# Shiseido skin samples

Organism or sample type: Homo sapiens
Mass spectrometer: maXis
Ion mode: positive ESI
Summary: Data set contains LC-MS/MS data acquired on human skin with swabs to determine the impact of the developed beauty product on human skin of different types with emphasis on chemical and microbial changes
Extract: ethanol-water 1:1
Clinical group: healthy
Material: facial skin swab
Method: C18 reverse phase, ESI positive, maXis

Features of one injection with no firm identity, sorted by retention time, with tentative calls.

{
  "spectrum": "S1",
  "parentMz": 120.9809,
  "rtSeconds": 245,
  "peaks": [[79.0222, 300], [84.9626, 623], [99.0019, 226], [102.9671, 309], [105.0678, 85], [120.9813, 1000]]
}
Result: Reads as inorganic or metal-containing ion. This scan alone may not settle the call. Confidence 0.75.

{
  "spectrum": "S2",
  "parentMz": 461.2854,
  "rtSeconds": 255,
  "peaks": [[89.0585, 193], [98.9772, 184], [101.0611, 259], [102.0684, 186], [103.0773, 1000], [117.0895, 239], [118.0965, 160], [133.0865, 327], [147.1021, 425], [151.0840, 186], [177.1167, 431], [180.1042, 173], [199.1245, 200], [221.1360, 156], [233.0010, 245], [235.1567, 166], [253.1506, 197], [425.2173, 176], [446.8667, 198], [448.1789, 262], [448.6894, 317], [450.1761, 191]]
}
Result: Best ion formula, uncertain: C25H42NaO6+. The call may need more than this one scan.

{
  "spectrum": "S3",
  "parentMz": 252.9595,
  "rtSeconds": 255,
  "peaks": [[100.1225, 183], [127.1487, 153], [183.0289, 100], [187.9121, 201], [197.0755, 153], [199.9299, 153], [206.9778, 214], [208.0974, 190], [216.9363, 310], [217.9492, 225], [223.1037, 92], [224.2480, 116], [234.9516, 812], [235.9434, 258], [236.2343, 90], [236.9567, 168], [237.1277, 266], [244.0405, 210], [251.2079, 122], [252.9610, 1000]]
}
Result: Reads as inorganic or metal-containing ion. This scan alone may not settle the call. Confidence 0.78.
